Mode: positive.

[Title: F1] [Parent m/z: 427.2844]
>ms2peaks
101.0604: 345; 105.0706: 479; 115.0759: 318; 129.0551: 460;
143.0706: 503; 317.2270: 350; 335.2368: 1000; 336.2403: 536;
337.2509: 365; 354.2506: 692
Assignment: Tentative composition C27H39O4+. Elutes at 478 s.

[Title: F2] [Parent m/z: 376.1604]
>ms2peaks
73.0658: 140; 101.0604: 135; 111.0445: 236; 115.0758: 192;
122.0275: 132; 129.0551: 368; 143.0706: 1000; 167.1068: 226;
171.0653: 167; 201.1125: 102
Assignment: Candidate ion formulas, none certain: C16H26NO9+ (score 0.76, explains 82%). If right, neutral C16H22O9, [M+NH4]+. Under C16H26NO9+: fragment formulas: 129.0551 C6H9O3+, 111.0445 C6H7O2+. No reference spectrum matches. Elutes at 478 s.

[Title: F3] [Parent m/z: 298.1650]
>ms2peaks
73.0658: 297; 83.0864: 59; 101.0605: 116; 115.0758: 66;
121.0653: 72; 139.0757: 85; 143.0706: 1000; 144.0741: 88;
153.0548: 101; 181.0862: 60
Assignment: Fragments: 101.0605 C5H9O2+, 73.0658 C4H9O+. Ion C15H24NO5+, likely [M+NH4]+ of C15H20O5; structure open. Elutes at 479 s.

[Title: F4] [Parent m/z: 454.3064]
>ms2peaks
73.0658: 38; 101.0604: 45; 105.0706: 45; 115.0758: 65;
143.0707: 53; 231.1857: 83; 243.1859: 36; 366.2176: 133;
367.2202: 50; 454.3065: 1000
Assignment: Low-mass fragments fit 105.0706 C8H9+, 101.0604 C5H9O2+, 73.0658 C4H9O+. Candidate ion formulas, none certain: C27H40N3O3+ (score 0.18, explains 83%). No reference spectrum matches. Elutes at 479 s.

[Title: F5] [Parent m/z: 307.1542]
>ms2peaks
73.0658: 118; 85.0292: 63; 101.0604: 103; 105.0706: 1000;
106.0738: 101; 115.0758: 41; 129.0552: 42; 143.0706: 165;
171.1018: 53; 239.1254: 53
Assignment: Main product ions: 105.0706 C8H9+, 73.0658 C4H9O+. Tentative composition C17H23O5+. Elutes at 479 s.

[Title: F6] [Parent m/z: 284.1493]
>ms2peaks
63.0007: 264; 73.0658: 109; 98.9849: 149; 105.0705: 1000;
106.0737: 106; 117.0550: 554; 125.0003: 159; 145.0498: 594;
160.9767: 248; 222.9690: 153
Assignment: Fragments: 145.0498 C6H9O4+, 117.0550 C5H9O3+, 105.0705 C8H9+. Ion C14H22NO5+, likely [M+NH4]+ of C14H18O5; structure open. Elutes at 479 s.

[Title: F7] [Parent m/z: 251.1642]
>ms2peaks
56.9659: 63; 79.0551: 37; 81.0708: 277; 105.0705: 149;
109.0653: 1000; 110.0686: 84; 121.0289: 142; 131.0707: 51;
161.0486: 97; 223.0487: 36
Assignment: Fragments: 109.0653 C7H9O+, 81.0708 C6H9+. Ion C15H23O3+, likely [M+H]+ of C15H22O3; structure open. Elutes at 479 s.

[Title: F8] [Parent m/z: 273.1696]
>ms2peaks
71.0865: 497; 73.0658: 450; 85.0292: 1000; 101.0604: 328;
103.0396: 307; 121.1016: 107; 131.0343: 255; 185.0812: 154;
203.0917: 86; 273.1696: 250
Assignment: Candidate ion formulas, none certain: C14H25O5+ (score 0.72, explains 92%). If right, neutral C14H24O5, [M+H]+. Under C14H25O5+: peaks explained: 85.0292 C4H5O2+, 71.0865 C5H11+. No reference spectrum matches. Elutes at 480 s.

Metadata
Organism: Fusarium fujikuroi
Mass spectrometer: Q Exactive
This injection: medium: high-nitrogen ICI medium (60 mM NH4NO3); treatment: conditioned medium of R. solanacearum ΔrmyA mutant (no ralsolamycin); material: culture extract
Project: Fusarium
Tags: Co-Culture 10% ICI 100% ICI
Accession: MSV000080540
